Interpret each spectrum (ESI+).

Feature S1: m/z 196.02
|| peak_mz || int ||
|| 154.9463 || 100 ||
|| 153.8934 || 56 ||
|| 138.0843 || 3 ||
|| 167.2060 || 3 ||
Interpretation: Reads as inorganic or metal-containing ion. Observed at 1361 s.

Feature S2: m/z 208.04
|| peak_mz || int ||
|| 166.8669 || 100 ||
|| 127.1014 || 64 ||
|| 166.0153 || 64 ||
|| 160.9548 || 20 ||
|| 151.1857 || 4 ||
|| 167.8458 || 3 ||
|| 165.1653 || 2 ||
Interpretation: Reads as inorganic or metal-containing ion. A better scan would help confirm this. Observed at 1375 s.

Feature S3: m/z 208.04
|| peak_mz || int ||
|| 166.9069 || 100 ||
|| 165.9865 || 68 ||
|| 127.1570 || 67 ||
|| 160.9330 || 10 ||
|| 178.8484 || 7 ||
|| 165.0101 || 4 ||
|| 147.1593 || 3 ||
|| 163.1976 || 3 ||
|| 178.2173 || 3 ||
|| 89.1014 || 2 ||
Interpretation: Reads as inorganic or metal-containing ion. A better scan would help confirm this. Observed at 1373 s.

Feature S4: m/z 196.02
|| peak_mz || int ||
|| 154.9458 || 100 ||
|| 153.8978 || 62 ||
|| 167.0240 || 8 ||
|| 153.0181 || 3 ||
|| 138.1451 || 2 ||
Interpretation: Reads as inorganic or metal-containing ion. A better scan would help confirm this. Observed at 1356 s.

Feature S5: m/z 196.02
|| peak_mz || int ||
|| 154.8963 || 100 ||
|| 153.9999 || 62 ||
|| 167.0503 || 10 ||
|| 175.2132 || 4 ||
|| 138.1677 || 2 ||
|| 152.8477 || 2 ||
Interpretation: Reads as inorganic or metal-containing ion. A better scan would help confirm this. Observed at 1359 s.

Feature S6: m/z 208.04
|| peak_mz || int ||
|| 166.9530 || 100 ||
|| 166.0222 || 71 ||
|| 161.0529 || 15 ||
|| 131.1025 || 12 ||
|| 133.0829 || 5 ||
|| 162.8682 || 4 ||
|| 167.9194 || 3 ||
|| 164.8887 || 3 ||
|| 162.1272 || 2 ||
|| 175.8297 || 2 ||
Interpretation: Reads as inorganic or metal-containing ion. A better scan would help confirm this. Observed at 1357 s.

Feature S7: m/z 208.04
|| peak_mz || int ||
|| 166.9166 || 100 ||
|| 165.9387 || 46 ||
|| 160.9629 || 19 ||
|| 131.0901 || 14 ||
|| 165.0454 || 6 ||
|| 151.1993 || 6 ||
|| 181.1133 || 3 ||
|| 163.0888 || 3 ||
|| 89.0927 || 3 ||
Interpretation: Reads as inorganic or metal-containing ion. A better scan would help confirm this. Observed at 1360 s.

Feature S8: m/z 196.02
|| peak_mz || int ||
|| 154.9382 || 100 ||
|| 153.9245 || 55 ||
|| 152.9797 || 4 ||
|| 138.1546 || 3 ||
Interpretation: Reads as inorganic or metal-containing ion. A better scan would help confirm this. Observed at 1363 s.

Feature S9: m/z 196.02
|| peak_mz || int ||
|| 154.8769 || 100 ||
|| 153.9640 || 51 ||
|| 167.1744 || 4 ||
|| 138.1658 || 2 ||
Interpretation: Reads as inorganic or metal-containing ion. Observed at 1369 s.

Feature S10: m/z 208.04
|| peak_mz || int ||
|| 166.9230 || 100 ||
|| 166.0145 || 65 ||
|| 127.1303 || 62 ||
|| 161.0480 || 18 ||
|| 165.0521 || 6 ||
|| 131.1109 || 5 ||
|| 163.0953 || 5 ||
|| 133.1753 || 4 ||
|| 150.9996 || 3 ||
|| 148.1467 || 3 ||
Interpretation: Reads as inorganic or metal-containing ion. A better scan would help confirm this. Observed at 1370 s.

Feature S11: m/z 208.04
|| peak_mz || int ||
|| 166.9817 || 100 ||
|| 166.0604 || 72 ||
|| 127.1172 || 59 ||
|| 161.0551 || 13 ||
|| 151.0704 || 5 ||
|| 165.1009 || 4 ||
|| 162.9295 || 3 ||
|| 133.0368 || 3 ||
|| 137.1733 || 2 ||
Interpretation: Reads as inorganic or metal-containing ion. A better scan would help confirm this. Observed at 1368 s.

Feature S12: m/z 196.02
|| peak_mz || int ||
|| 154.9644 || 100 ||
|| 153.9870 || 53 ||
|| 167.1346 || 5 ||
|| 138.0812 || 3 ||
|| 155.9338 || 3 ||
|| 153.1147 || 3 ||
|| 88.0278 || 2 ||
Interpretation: Reads as inorganic or metal-containing ion. A better scan would help confirm this. Observed at 1362 s.

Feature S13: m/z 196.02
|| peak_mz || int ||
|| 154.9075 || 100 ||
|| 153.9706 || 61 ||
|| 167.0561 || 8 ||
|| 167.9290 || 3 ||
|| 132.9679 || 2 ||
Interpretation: Reads as inorganic or metal-containing ion. Observed at 1373 s.

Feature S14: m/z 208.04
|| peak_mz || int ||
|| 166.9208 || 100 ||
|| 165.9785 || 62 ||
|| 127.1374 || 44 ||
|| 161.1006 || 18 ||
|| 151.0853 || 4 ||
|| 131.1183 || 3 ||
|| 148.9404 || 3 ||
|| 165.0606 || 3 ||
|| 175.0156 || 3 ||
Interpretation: Reads as inorganic or metal-containing ion. A better scan would help confirm this. Observed at 1371 s.

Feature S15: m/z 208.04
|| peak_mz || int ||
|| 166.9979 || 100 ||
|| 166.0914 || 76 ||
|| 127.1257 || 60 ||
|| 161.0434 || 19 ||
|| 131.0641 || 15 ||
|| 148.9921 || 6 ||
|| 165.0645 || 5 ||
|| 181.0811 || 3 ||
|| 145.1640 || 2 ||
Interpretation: Reads as inorganic or metal-containing ion. A better scan would help confirm this. Observed at 1358 s.

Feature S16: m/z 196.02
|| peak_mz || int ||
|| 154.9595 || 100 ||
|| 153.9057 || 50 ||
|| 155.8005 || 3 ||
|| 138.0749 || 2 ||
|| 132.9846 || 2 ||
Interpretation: Reads as inorganic or metal-containing ion. Observed at 1375 s.

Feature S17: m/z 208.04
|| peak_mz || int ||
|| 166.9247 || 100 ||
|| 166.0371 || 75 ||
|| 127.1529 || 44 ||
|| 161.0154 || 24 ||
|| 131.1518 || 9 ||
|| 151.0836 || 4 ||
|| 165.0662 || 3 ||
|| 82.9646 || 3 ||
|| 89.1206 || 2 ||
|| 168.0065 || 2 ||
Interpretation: Reads as inorganic or metal-containing ion. A better scan would help confirm this. Observed at 1366 s.

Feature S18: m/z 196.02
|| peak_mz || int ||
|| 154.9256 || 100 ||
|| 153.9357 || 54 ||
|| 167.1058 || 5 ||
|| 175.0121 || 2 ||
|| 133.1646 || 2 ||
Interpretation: Reads as inorganic or metal-containing ion. A better scan would help confirm this. Observed at 1374 s.

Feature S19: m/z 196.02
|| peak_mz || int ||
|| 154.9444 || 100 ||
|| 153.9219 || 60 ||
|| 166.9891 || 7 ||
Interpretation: Reads as inorganic or metal-containing ion. Observed at 1372 s.

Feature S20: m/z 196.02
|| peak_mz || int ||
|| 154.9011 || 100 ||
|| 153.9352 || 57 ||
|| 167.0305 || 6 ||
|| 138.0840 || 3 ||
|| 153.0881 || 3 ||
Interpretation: Reads as inorganic or metal-containing ion. Observed at 1365 s.

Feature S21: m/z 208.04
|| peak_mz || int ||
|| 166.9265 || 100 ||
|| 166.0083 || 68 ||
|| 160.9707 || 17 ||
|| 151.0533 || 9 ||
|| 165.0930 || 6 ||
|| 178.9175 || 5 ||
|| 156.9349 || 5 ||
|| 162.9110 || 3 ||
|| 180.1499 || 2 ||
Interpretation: Reads as inorganic or metal-containing ion. Observed at 1369 s.

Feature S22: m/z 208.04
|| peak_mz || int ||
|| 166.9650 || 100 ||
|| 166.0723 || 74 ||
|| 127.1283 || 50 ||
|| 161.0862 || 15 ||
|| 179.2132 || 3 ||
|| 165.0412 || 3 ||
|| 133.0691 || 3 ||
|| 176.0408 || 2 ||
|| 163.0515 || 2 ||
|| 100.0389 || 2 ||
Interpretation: Reads as inorganic or metal-containing ion. A better scan would help confirm this. Observed at 1364 s.

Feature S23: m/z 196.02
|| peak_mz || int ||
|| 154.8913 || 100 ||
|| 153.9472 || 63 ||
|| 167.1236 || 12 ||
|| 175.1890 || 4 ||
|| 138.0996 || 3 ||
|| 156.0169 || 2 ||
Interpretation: Reads as inorganic or metal-containing ion. A better scan would help confirm this. Observed at 1358 s.

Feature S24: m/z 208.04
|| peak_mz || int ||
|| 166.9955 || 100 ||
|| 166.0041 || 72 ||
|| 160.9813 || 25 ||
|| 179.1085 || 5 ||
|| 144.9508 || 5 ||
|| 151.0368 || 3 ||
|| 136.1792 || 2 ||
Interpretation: Reads as inorganic or metal-containing ion. A better scan would help confirm this. Observed at 1365 s.

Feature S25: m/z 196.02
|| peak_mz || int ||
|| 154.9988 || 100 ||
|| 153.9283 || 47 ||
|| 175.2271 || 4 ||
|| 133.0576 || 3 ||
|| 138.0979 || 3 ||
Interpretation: Reads as inorganic or metal-containing ion. A better scan would help confirm this. Observed at 1368 s.

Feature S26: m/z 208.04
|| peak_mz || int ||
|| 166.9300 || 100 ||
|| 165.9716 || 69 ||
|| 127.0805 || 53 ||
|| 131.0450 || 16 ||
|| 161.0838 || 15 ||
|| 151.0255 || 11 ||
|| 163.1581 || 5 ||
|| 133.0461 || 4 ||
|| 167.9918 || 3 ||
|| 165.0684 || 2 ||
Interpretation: Reads as inorganic or metal-containing ion. A better scan would help confirm this. Observed at 1359 s.

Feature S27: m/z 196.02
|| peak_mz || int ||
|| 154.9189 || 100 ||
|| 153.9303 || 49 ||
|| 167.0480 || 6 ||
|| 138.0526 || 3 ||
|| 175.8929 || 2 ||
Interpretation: Reads as inorganic or metal-containing ion. Observed at 1367 s.

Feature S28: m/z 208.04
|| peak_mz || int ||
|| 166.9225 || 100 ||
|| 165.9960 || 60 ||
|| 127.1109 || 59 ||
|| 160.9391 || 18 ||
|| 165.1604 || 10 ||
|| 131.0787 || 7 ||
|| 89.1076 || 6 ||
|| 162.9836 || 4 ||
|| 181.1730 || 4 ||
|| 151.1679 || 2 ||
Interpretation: Reads as inorganic or metal-containing ion. A better scan would help confirm this. Observed at 1363 s.

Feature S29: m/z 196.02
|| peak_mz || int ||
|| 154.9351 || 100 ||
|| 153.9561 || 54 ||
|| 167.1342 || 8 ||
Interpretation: Reads as inorganic or metal-containing ion. A better scan would help confirm this. Observed at 1357 s.

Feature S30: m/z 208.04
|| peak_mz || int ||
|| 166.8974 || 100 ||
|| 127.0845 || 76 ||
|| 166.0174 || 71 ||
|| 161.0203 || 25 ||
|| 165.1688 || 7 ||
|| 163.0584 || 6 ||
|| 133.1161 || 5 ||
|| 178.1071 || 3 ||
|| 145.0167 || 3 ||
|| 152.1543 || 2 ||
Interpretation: Reads as inorganic or metal-containing ion. A better scan would help confirm this. Observed at 1374 s.

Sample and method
Organism: Thalassiosira pseudonana
Mass spectrometer: Thermo Scientific LTQ FT Ultra
Study design: The study characterizes dissolved organic matter produced by the diatom Thalassiosira pseudonana using untargeted metabolomics. It profiles both intracellular (endo) and extracellular (exo) metabolites.
Method: reverse phase LC, LTQ FT Ultra, ESI positive
Extract: 90:10 water:acetonitrile
Data set: MetaboLights MTBLS144 - GNPS Dissolved organic matter produced by Thalassiosira pseudonana
Tags: Thalassiosira pseudonana
